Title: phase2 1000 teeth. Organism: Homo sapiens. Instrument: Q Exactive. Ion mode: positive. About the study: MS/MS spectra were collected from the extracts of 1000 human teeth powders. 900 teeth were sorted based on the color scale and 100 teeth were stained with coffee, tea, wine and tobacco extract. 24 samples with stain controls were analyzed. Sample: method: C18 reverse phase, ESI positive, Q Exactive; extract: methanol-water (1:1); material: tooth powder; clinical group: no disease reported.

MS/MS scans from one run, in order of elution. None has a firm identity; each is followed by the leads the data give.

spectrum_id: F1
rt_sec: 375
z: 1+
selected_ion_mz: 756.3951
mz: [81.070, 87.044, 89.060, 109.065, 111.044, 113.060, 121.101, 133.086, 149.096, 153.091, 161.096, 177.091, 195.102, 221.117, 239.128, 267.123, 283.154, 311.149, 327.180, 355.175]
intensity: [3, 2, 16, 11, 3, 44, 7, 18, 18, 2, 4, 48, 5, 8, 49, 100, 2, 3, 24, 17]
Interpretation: Ranked ion formulas (unconfirmed): C41H58NO12+, score 0.58. If C41H58NO12+: fragment formulas: 355.175 C18H27O7+, 327.180 C17H27O6+, 267.123 C14H19O5+, 239.128 C13H19O4+, 221.117 C13H17O3+, 195.102 C11H15O3+, 177.091 C11H13O2+, 149.096 C10H13O+, 121.101 C9H13+, 113.060 C6H9O2+, 109.065 C7H9O+. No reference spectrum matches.

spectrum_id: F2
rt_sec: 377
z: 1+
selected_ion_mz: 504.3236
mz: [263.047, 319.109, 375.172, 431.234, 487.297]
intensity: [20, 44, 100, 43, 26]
label: ["C13H12O4P+", "C17H20O4P+", "C21H28O4P+", "C25H36O4P+", "C29H44O4P+"]
Interpretation: Tentatively CC(C)(C)c1cc2c(c(C(C)(C)C)c1)OP(=O)(O)Oc1c(cc(C(C)(C)C)cc1C(C)(C)C)C2 (C29H43O4P, [M+NH4]+).
Ranked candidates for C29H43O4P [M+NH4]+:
- CC(C)(C)c1cc2c(c(C(C)(C)C)c1)OP(=O)(O)Oc1c(cc(C(C)(C)C)cc1C(C)(C)C)C2: 63%
- other: 37%

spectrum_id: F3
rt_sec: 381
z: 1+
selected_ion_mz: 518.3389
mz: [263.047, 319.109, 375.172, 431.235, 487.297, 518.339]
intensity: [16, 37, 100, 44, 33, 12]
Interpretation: Neutral losses: CH5N to 487.297. Ranked ion formulas (unconfirmed): C30H49NO4P+, score 0.43. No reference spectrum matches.

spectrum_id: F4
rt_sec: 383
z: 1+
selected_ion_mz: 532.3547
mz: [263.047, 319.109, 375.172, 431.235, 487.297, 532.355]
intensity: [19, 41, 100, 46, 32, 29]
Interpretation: Neutral losses: C2H7N to 487.297. Ranked ion formulas (unconfirmed): C31H51NO4P+, score 0.34. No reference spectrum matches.

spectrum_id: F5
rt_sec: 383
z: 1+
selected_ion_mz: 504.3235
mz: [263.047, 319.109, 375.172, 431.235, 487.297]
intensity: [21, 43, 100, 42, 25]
label: ["C13H12O4P+", "C17H20O4P+", "C21H28O4P+", "C25H36O4P+", "C29H44O4P+"]
Interpretation: Tentatively CC(C)(C)c1cc2c(c(C(C)(C)C)c1)OP(=O)(O)Oc1c(cc(C(C)(C)C)cc1C(C)(C)C)C2 (C29H43O4P, [M+NH4]+).
Ranked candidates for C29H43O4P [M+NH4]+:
- CC(C)(C)c1cc2c(c(C(C)(C)C)c1)OP(=O)(O)Oc1c(cc(C(C)(C)C)cc1C(C)(C)C)C2: 63%
- other: 37%

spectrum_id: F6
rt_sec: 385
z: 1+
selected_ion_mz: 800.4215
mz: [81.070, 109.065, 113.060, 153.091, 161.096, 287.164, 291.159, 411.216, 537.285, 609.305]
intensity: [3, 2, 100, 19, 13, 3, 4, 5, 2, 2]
label: [null, null, "C6H9O2+", "C9H13O2+", "C11H13O+", null, null, "C25H31O5+", null, null]
Interpretation: Tentative composition C43H62NO13+.

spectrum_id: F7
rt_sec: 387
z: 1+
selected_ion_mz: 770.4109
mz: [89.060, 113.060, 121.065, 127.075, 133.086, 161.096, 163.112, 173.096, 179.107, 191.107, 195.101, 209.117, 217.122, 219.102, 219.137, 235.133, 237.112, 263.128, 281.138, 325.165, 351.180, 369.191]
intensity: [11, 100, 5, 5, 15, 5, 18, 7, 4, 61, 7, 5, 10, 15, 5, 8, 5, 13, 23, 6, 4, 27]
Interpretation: Low-mass fragments fit 127.075 C7H11O2+, 121.065 C8H9O+, 113.060 C6H9O2+, 89.060 C4H9O2+. No confident formula. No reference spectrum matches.

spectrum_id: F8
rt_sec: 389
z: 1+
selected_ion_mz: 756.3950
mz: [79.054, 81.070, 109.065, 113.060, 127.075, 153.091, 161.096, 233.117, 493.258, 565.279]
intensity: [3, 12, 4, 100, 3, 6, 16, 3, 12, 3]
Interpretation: Ranked ion formulas (unconfirmed): C41H58NO12+, score 0.52. If C41H58NO12+: peaks explained: 493.258 C30H37O6+, 161.096 C11H13O+, 153.091 C9H13O2+, 113.060 C6H9O2+, 109.065 C7H9O+, 81.070 C6H9+. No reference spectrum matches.

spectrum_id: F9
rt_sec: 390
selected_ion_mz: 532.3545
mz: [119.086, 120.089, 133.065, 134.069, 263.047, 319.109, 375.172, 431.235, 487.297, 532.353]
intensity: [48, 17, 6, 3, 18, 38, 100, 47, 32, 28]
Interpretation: Neutral losses: C2H7N to 487.297. Low-mass fragments fit 119.086 C9H11+. No confident formula. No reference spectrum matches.

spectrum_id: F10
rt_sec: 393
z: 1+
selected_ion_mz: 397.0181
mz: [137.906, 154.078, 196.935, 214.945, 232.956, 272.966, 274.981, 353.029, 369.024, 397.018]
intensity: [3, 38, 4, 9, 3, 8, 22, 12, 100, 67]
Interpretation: Neutral losses: CO to 369.024, CO2 to 353.029. Ranked ion formulas (unconfirmed): C19H14BrN2O3+, score 0.18. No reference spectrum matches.

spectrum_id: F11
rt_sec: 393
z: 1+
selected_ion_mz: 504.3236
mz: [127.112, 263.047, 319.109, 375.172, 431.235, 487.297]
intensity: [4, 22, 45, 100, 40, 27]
label: [null, "C13H12O4P+", "C17H20O4P+", "C21H28O4P+", "C25H36O4P+", "C29H44O4P+"]
Interpretation: Tentatively CC(C)(C)c1cc2c(c(C(C)(C)C)c1)OP(=O)(O)Oc1c(cc(C(C)(C)C)cc1C(C)(C)C)C2 (C29H43O4P, [M+NH4]+).
Ranked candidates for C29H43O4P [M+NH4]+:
- CC(C)(C)c1cc2c(c(C(C)(C)C)c1)OP(=O)(O)Oc1c(cc(C(C)(C)C)cc1C(C)(C)C)C2: 63%
- other: 37%

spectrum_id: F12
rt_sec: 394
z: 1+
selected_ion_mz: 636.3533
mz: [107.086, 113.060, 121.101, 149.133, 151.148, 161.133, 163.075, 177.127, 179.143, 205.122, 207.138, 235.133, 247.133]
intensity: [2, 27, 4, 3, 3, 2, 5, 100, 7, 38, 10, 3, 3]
label: [null, "C6H9O2+", "C9H13+", null, null, null, "C10H11O2+", "C12H17O+", "C12H19O+", "C13H17O2+", "C13H19O2+", null, null]
Interpretation: Tentative composition C37H50NO8+. This ion alone may not settle the call.

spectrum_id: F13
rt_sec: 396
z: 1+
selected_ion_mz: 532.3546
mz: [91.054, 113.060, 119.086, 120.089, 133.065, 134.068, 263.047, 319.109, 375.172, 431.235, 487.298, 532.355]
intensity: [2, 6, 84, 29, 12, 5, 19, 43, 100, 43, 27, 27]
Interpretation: Tentative composition C31H48NO6+. What was isolated is the M+2 isotope of that ion.

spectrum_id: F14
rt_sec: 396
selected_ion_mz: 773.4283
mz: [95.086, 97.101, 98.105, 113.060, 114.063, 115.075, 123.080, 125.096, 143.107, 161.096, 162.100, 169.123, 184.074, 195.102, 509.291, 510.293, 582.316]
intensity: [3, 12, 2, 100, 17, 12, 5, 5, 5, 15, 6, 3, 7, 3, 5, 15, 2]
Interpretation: Low-mass fragments fit 115.075 C6H11O2+, 113.060 C6H9O2+, 97.101 C7H13+. No confident formula. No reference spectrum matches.

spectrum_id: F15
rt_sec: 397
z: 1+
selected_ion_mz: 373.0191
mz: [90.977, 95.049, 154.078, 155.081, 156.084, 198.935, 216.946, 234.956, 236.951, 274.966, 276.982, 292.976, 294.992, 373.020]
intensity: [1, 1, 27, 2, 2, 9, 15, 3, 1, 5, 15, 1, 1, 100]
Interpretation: Reads as inorganic or metal-containing ion.

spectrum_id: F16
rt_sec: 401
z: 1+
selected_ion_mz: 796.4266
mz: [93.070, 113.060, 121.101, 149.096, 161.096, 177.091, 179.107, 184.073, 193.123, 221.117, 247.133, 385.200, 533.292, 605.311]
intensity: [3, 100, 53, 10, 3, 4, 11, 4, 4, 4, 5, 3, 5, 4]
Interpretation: Low-mass fragments fit 149.096 C10H13O+, 121.101 C9H13+, 113.060 C6H9O2+. No confident formula. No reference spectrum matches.

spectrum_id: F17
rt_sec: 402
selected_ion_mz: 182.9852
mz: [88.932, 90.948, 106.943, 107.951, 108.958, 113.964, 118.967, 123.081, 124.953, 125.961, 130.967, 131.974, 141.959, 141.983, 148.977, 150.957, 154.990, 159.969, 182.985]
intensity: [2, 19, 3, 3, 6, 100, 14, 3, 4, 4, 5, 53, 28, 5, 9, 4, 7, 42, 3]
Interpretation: Reads as inorganic or metal-containing ion.

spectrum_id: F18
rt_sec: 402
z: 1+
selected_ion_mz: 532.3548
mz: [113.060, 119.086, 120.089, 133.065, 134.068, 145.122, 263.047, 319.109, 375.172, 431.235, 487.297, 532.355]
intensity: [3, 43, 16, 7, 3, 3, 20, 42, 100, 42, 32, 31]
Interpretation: Tentative composition C31H48NO6+. What was isolated is the M+2 isotope of that ion.

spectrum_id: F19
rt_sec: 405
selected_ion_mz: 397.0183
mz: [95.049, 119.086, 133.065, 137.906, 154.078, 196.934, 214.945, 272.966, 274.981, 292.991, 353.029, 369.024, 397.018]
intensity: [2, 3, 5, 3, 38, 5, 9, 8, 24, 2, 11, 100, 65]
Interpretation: Neutral losses: CO to 369.024, CO2 to 353.029. Ranked ion formulas (unconfirmed): C19H14BrN2O3+, score 0.11. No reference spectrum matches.

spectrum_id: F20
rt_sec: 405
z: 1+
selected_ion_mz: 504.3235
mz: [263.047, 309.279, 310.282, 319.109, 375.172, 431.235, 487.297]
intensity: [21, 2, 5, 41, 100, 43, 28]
label: ["C13H12O4P+", null, null, "C17H20O4P+", "C21H28O4P+", "C25H36O4P+", "C29H44O4P+"]
Interpretation: Tentatively CC(C)(C)c1cc2c(c(C(C)(C)C)c1)OP(=O)(O)Oc1c(cc(C(C)(C)C)cc1C(C)(C)C)C2 (C29H43O4P, [M+NH4]+).
Ranked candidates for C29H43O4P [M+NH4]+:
- CC(C)(C)c1cc2c(c(C(C)(C)C)c1)OP(=O)(O)Oc1c(cc(C(C)(C)C)cc1C(C)(C)C)C2: 63%
- other: 37%

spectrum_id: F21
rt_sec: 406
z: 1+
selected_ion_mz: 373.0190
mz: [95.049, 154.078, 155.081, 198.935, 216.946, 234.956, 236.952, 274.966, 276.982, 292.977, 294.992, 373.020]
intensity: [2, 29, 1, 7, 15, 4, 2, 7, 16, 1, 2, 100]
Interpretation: Reads as inorganic or metal-containing ion.

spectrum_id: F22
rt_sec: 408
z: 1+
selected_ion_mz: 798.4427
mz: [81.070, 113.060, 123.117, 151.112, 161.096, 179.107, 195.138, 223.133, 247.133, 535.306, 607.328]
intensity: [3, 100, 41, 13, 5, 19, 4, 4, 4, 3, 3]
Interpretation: Low-mass fragments fit 151.112 C10H15O+, 123.117 C9H15+, 113.060 C6H9O2+. No confident formula. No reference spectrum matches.
